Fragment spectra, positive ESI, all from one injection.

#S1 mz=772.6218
146.9810 4
150.0697 6
164.0111 11 = C4H7NO4P+
165.0131 4
167.1367 4
184.0731 100
185.0783 5
185.1145 4
195.0038 7 = C5H8O6P+
207.2084 5
264.2706 4
303.3060 4 = C22H39+
359.0294 4
365.2140 4
401.2457 6
405.3334 5 = C26H45O3+
419.3026 4
421.2831 4
424.4838 4
479.5028 4
482.5371 4
494.5646 8 = C34H72N+
554.1017 4
589.5916 4 = C40H77O2+
595.5918 4
603.5322 4 = C39H71O4+
628.5428 6 = C37H75NO4P+
631.5570 5
633.5851 5 = C41H77O4+
633.6865 5
676.6436 4
704.5790 4
710.5116 4
711.4974 6
713.6093 4
772.6187 15 = C44H87NO7P+ precursor
What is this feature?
Ion C44H87NO7P+, likely [M+H]+ of C44H86NO7P; structure open. Likely class: Glycerophospholipids. Estimated probability 0.95. Retention time: 689 s.

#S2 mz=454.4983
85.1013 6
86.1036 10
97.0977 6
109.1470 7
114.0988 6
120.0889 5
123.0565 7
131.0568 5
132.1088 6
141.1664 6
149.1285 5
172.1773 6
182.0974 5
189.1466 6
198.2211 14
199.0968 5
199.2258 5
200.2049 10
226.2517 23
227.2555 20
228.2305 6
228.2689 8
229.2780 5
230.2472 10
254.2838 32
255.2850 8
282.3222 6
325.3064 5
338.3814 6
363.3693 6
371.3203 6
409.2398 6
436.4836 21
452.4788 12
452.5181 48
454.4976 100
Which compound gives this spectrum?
Ion formula probably C30H64NO+. Retention time: 694 s.

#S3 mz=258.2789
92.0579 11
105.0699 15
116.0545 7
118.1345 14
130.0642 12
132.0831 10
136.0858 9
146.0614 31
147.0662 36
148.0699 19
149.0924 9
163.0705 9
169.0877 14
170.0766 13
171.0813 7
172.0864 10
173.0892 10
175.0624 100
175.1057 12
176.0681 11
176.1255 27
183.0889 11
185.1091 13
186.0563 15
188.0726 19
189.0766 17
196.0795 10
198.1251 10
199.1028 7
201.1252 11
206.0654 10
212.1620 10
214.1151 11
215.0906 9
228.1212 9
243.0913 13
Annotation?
Ion formula probably C16H36NO+. Some main peaks are unassigned, so the spectrum may be mixed. Retention time: 698 s.

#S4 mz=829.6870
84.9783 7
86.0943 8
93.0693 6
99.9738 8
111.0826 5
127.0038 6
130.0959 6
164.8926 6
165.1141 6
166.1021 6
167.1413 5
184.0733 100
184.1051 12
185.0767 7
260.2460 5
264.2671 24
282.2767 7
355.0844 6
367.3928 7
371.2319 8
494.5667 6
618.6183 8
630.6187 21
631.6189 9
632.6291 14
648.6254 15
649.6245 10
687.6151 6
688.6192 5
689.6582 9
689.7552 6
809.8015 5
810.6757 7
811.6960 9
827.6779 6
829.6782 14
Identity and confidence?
Precursor loses C6H12O6 to 649.6245. Low-mass fragments fit 93.0693 C7H9+. No formula scored well. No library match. Retention time: 675 s.

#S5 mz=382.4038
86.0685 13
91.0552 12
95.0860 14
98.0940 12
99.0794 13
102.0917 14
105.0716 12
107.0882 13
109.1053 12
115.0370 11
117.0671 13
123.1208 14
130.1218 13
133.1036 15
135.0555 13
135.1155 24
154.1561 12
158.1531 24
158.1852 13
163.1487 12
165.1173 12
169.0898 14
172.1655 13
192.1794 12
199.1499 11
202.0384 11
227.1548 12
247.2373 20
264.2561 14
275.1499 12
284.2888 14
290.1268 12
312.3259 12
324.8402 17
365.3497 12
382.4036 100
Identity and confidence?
Ion formula probably C25H52NO+. This scan alone may not settle the call. Some main peaks are unassigned, so the spectrum may be mixed. Retention time: 676 s.

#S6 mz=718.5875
86.0943 4
110.1085 5
125.0023 5
132.0988 5
133.0867 5
154.1240 5
161.1088 4
177.1158 5
183.1396 4
184.0735 100
185.0755 7
186.0816 5
195.1338 5
211.0973 4
265.2500 5
272.2542 4
283.2845 4
291.2021 4
335.2439 4
339.2899 6
396.4055 4
436.3304 5 = C21H47N3O4P+
453.2157 4
494.6007 5
510.5555 4
518.5165 5
522.5891 10
538.5248 4
539.5291 5
576.5009 6
577.5035 6 = C32H70N2O4P+
579.5407 6
594.5816 4
605.5527 5
622.5505 4
663.4604 4
Identity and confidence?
Ion formula probably C39H81N3O6P+. Estimated probability 0.66. Retention time: 679 s.

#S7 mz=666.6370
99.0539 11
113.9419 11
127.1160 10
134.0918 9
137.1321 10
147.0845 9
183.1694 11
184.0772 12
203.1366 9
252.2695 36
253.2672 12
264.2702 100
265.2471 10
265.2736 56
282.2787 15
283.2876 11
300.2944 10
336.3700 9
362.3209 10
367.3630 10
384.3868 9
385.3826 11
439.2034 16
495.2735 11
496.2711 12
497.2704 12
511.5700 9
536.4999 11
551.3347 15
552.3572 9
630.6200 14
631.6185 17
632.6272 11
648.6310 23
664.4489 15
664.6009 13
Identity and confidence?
The ion is C42H84NO4+. Retention time: 668 s.

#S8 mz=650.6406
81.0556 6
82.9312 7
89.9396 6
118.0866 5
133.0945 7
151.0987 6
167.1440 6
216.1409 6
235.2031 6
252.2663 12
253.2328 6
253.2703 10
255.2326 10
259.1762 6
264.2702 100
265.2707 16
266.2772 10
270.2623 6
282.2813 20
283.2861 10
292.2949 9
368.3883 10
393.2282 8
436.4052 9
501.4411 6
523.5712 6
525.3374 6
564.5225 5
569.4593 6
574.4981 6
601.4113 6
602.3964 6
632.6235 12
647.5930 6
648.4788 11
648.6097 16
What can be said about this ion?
The ion is C42H84NO3+. This scan alone may not settle the call. Retention time: 692 s.

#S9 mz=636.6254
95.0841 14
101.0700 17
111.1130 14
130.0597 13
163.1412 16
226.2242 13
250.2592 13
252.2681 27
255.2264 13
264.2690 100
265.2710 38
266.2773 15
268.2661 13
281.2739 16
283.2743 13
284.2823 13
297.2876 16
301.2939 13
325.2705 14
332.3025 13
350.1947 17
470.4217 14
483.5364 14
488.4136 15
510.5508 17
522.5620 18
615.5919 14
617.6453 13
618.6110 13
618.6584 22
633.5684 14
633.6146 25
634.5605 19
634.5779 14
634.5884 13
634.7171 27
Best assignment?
The ion is C41H82NO3+. This scan alone may not settle the call. Some main peaks are unassigned, so the spectrum may be mixed. Retention time: 683 s.

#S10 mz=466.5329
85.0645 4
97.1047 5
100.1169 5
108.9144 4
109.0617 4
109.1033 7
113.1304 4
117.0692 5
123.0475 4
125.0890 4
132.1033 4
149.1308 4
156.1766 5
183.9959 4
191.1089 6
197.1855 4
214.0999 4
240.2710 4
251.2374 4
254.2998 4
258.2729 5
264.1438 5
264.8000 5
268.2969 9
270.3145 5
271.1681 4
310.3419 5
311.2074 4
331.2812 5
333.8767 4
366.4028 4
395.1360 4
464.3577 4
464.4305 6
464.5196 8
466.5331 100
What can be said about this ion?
Ion formula probably C32H68N+. This scan alone may not settle the call. Retention time: 674 s.

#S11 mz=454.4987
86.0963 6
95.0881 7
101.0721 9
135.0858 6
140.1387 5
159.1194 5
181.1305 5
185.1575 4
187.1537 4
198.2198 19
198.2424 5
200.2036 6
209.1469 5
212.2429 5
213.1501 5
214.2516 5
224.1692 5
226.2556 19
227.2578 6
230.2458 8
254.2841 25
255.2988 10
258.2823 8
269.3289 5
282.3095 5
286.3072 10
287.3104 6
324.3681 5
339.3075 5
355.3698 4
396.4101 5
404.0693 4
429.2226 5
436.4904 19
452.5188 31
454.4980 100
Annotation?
Ion formula probably C30H64NO+. Retention time: 665 s.

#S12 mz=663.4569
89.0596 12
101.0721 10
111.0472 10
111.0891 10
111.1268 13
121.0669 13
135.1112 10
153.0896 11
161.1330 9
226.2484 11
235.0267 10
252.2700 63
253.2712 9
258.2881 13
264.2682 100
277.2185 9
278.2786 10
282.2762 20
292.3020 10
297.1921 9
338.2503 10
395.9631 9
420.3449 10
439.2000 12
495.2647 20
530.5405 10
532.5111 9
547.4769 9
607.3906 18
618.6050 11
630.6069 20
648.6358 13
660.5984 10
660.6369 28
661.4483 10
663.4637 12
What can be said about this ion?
The ion is C42H64O4P+. This scan alone may not settle the call. Some main peaks are unassigned, so the spectrum may be mixed. Retention time: 670 s.

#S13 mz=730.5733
97.0998 11
99.0775 10
119.0851 10 = C9H11+
124.9579 10
139.1191 11
163.8402 11
177.1185 14
183.1773 14
183.2150 12
184.0745 100
185.0748 16
217.1181 10
232.1282 10
250.2745 11
252.2690 11 = C17H34N+
261.2605 11
264.2719 15
308.2930 16 = C20H38NO+
311.2533 11
337.2722 17 = C21H37O3+
339.2901 50 = C21H39O3+
340.2886 20
377.3082 10
377.8760 11
392.2890 29 = C24H40O4+•
393.2977 14 = C24H41O4+
437.3651 14
585.5381 15 = C36H74O3P+
589.5417 19
590.5445 13
591.5267 14
591.5616 13
605.5464 24 = C39H73O4+
606.5486 11
685.5102 11
722.6599 15
Best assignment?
Ion formula probably C41H81NO7P+. Likely class: Glycerophospholipids. Estimated probability 0.74. Retention time: 695 s.

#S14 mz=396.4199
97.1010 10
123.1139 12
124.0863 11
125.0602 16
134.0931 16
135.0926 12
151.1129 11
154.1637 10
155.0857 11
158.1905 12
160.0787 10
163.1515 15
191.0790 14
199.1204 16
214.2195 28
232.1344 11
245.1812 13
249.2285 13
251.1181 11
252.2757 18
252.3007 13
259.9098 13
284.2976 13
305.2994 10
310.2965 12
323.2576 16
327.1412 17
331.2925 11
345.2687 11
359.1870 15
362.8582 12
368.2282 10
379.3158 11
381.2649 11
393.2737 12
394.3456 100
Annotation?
Ion formula probably C26H54NO+. This scan alone may not settle the call. Some main peaks are unassigned, so the spectrum may be mixed. Retention time: 667 s.

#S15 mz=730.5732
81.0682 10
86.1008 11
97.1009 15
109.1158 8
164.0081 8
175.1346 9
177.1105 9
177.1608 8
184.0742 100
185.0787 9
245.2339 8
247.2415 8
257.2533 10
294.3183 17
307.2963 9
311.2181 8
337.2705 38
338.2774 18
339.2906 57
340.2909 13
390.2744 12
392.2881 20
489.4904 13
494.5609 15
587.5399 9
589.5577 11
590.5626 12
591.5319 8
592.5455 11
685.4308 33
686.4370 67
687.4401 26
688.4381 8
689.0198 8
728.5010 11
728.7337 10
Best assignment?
The ion is C41H81NO7P+. Retention time: 665 s.

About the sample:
Source given for the study: Pseudomonas aeruginosa group
Mass spectrometer: maXis
Health: cystic fibrosis
Material: sputum culture in artificial CF medium
Setting: pH 5.5
Study: WinCF pH Experiments
